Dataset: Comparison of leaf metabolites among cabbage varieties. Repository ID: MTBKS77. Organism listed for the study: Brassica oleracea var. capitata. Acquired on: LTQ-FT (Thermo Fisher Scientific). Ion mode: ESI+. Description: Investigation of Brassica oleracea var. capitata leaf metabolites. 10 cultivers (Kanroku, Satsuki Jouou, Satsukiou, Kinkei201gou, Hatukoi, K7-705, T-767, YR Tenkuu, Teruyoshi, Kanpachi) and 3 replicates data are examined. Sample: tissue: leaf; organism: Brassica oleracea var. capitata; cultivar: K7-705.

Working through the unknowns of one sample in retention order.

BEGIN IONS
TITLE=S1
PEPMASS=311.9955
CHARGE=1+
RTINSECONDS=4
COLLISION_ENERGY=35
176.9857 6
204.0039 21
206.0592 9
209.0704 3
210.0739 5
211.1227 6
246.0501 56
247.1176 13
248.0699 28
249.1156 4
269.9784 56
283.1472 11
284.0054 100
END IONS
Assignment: Reads as inorganic or metal-containing ion. A better scan would help confirm this.

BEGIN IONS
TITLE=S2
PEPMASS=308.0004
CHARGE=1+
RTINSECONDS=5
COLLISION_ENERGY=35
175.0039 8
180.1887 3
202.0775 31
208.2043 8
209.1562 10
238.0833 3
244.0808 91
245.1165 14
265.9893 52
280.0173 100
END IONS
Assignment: Reads as inorganic or metal-containing ion. A better scan would help confirm this.

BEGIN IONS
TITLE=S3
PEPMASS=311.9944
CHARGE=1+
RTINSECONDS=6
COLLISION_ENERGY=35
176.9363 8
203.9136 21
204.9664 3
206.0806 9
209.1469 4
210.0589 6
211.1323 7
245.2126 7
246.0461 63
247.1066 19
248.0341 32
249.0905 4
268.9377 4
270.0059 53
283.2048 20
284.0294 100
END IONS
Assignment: Reads as inorganic or metal-containing ion. A better scan would help confirm this.

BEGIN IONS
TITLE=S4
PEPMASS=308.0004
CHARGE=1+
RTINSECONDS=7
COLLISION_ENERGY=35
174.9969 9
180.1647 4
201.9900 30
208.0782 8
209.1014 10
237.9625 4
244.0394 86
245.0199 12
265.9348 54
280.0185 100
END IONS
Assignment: Reads as inorganic or metal-containing ion. A better scan would help confirm this.

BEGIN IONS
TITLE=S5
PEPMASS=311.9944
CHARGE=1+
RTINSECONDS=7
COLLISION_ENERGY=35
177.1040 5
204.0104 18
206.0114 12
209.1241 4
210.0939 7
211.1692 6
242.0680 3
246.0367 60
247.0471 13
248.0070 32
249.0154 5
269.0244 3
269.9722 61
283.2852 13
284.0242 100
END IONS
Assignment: Reads as inorganic or metal-containing ion. A better scan would help confirm this.

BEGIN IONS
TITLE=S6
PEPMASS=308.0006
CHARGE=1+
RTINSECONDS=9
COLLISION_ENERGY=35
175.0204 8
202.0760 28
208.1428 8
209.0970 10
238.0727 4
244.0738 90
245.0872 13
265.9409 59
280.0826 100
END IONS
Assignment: Reads as inorganic or metal-containing ion. A better scan would help confirm this.

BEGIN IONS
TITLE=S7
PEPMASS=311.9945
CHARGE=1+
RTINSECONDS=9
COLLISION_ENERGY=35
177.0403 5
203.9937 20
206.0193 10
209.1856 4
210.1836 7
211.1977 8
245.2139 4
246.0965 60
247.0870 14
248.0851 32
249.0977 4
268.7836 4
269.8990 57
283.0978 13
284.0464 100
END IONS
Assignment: Reads as inorganic or metal-containing ion. A better scan would help confirm this.

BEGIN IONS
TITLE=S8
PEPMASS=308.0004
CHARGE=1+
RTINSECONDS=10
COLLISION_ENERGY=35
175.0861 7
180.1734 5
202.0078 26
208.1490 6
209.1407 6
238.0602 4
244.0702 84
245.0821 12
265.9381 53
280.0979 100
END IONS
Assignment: Reads as inorganic or metal-containing ion. A better scan would help confirm this.

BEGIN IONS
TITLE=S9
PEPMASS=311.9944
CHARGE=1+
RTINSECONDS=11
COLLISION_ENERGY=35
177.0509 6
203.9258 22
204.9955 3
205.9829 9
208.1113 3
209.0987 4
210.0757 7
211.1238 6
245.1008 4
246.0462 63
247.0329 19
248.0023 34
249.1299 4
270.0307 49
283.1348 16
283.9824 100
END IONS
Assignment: Reads as inorganic or metal-containing ion. A better scan would help confirm this.

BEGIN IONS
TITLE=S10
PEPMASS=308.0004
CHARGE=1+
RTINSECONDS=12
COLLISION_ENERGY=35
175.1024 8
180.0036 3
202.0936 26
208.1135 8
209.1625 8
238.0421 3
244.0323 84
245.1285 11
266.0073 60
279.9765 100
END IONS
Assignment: Reads as inorganic or metal-containing ion. A better scan would help confirm this.

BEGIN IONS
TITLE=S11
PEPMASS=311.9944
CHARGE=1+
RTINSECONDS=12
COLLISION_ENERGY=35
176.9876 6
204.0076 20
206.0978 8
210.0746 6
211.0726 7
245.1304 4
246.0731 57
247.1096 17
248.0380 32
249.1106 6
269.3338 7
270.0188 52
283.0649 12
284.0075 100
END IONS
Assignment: Reads as inorganic or metal-containing ion. A better scan would help confirm this.

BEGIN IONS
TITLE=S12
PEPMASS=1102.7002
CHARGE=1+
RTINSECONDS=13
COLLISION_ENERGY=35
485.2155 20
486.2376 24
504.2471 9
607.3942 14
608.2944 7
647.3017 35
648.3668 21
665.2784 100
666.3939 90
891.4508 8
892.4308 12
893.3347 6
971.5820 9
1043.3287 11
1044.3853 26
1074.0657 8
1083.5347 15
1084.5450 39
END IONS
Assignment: [M+H]+ of C60H92N8O11; a weak lead is Aureobasidin A, CCC(C)C1NC(=O)C2CCCN2C(=O)C(Cc2ccccc2)N(C)C(=O)C(Cc2ccccc2)NC(=O)C(C(C)C)N(C)C(=O)C(C(C)CC)OC(=O)C(C(C)(C)O)N(C)C(=O)C(CC(C)C)NC(=O)C(C(C)C)N(C)C1=O or something close to it. The selected precursor is its M+1 isotope peak.

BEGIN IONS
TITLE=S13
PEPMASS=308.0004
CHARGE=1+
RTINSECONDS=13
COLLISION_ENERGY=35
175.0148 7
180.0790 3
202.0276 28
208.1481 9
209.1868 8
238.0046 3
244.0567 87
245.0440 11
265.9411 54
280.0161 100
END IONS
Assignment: Reads as inorganic or metal-containing ion. A better scan would help confirm this.

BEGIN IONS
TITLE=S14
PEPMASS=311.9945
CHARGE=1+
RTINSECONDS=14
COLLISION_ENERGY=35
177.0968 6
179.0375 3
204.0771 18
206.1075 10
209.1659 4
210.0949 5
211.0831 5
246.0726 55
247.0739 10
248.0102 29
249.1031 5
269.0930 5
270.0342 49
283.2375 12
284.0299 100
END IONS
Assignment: Reads as inorganic or metal-containing ion. A better scan would help confirm this.

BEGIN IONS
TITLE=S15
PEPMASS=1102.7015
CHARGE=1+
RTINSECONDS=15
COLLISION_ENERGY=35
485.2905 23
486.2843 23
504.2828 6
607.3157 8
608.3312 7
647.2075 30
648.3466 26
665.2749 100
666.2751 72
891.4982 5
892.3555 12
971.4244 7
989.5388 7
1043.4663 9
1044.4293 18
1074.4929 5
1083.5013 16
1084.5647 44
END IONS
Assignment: [M+H]+ of C60H92N8O11; a weak lead is Aureobasidin A, CCC(C)C1NC(=O)C2CCCN2C(=O)C(Cc2ccccc2)N(C)C(=O)C(Cc2ccccc2)NC(=O)C(C(C)C)N(C)C(=O)C(C(C)CC)OC(=O)C(C(C)(C)O)N(C)C(=O)C(CC(C)C)NC(=O)C(C(C)C)N(C)C1=O or something close to it. The selected precursor is its M+1 isotope peak.
